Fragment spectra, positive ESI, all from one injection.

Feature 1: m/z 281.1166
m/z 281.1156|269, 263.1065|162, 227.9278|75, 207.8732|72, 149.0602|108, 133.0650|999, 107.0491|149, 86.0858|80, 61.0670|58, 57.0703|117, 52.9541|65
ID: Composition C18H17O3+; not identified further. Likely class: Furanoid lignans. (p = 0.98). Eluted at 4.1 min.
Peaks: 281.1156 C18H17O3+ precursor; 263.1065 C18H15O2+ loss of H2O; 149.0602 C9H9O2+ loss of C9H8O; 133.0650 C9H9O+ loss of C9H8O2; 107.0491 C7H7O+ loss of C11H10O2; 57.0703 C4H9+
Candidates for C18H18O4 [M+H-H2O]+, with the chance of each: Enterolactone, O=C1OCC(Cc2cccc(O)c2)C1Cc1cccc(O)c1: 30%; none of these: 70%

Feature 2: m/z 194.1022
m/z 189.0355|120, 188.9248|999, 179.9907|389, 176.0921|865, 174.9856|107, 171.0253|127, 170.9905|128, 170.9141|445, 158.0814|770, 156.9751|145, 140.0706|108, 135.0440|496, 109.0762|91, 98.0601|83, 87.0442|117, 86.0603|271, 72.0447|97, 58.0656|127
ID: Likely formula C7H15NO5 ([M+H]+, ion C7H16NO5+). Eluted at 0.3 min.

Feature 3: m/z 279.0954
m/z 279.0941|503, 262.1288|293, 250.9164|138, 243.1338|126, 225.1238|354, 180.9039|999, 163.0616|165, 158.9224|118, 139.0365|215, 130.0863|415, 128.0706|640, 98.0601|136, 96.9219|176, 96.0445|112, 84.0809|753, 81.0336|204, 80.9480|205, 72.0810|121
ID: Likely formula C11H16N2O5 ([M+Na]+, ion C11H16N2NaO5+). Likely class: Pyrimidine nucleosides. A better scan would help confirm this. (p = 0.91). Eluted at 0.3 min.
Peaks: 279.0941 C11H16N2NaO5+ precursor; 139.0365 C5H8NaO3+ loss of C6H8N2O2; 130.0863 C6H12NO2+ loss of C5H4NNaO3; 128.0706 C6H10NO2+ loss of C5H6NNaO3; 98.0601 C5H8NO+ loss of C6H8NNaO4; 96.0445 C5H6NO+ loss of C6H10NNaO4; 84.0809 C5H10N+ loss of C6H6NNaO5; 81.0336 C5H5O+ loss of C6H11N2NaO4; 72.0810 C4H10N+
Candidates for C11H16N2O5 [M+Na]+, with the chance of each: edoxudine, CCc1cn(C2CC(O)C(CO)O2)c(=O)[nH]c1=O: 21%; 3-Methyl-thymidine, Cc1cn(C2CC(O)C(CO)O2)c(=O)n(C)c1=O: 10%; O=C1NC2OCCC2=CN1C1CC(O)C(CO)O1: 3%; CCc1cc(=O)[nH]c(=O)n1C1CC(O)C(CO)O1: 3%; none of these: 63%

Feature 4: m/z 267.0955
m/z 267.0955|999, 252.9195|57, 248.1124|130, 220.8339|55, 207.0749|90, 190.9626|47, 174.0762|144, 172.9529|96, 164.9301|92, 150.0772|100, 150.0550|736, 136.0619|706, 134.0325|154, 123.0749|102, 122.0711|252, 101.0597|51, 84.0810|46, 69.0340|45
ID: Ion formula probably C10H16N2NaO5+. This ion alone may not settle the call. (p = 0.58). Eluted at 0.3 min.
Peaks: 267.0955 C10H16N2NaO5+ precursor; 207.0749 C8H12N2NaO3+ loss of C2H4O2; 174.0762 C7H12NO4+ loss of C3H4NNaO; 150.0550 C8H8NO2+ loss of C2H8NNaO3; 101.0597 C5H9O2+ loss of C5H7N2NaO3; 84.0810 C5H10N+ loss of C5H6NNaO5; 69.0340 C4H5O+ loss of C6H11N2NaO4

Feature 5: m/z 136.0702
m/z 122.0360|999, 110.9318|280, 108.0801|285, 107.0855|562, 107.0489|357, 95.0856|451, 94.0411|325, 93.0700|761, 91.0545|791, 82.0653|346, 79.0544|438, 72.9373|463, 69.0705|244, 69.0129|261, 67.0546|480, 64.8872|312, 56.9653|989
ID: Unassigned. Eluted at 3.3 min.

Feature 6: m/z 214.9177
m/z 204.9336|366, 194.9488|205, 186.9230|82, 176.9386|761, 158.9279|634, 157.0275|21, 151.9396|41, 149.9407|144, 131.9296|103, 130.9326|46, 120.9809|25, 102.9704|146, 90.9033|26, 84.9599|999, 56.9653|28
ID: Likely inorganic or metal-containing ion. (p = 0.80). Eluted at 12.0 min.

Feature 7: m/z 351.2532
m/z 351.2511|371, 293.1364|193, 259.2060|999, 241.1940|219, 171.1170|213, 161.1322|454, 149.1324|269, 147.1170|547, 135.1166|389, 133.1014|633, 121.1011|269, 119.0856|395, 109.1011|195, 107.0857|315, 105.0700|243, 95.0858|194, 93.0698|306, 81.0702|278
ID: Probably MG 18:4, C21H34O4, as [M+H]+. (p = 0.73). Eluted at 5.6 min.
Peaks: 351.2511 C21H35O4+ precursor; 259.2060 C18H27O+ loss of C3H8O3; 171.1170 C13H15+ loss of C8H20O4; 161.1322 C12H17+ loss of C9H18O4; 149.1324 C11H17+; 147.1170 C11H15+; 135.1166 C10H15+; 133.1014 C10H13+; 121.1011 C9H13+; 119.0856 C9H11+; 109.1011 C8H13+; 107.0857 C8H11+; 105.0700 C8H9+; 95.0858 C7H11+; 93.0698 C7H9+; 81.0702 C6H9+

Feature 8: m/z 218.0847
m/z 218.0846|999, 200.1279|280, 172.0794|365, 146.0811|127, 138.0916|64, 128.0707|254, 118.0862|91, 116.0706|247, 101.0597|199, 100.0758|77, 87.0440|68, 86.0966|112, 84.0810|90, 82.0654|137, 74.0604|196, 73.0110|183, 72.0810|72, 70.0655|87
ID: Likely formula C9H15NO3S ([M+H]+, ion C9H16NO3S+). Likely class: Carboxylic acids and derivatives. (p = 0.82). Eluted at 0.4 min.
Peaks: 218.0846 C9H16NO3S+ precursor; 172.0794 C8H14NOS+ loss of CH2O2; 146.0811 C6H12NO3+ loss of C3H4S; 138.0916 C8H12NO+ loss of CH4O2S; 128.0707 C6H10NO2+ loss of C3H6OS; 118.0862 C5H12NO2+ loss of C4H4OS; 116.0706 C5H10NO2+ loss of C4H6OS; 101.0597 C5H9O2+ loss of C4H7NOS; 100.0758 C5H10NO+ loss of C4H6O2S; 87.0440 C4H7O2+ loss of C5H9NOS; 86.0966 C5H12N+ loss of C4H4O3S; 84.0810 C5H10N+ loss of C4H6O3S; 82.0654 C5H8N+ loss of C4H8O3S; 74.0604 C3H8NO+ loss of C6H8O2S; 73.0110 C3H5S+ loss of C6H11NO3; 72.0810 C4H10N+ loss of C5H6O3S; 70.0655 C4H8N+ loss of C5H8O3S
Candidates for C9H15NO3S [M+H]+, with the chance of each: CC(C)C(NC1CCSC1=O)C(=O)O: 32%; Captopril, CC(CS)C(=O)N1CCCC1C(=O)O: 12%; none of these: 56%

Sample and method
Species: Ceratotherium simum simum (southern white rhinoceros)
MS platform: Q Exactive
Study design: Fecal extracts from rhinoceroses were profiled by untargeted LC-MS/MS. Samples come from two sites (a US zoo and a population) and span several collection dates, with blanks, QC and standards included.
Sex: female
Material: feces
Latitude and longitude as deposited: 32.88 N, 117.23 W
Method: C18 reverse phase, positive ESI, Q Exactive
Health: healthy
Setting: zoo
Extract: methanol-water (1:1)
Data set: SD Zoo - Rhino fecal samples 2019
Accession: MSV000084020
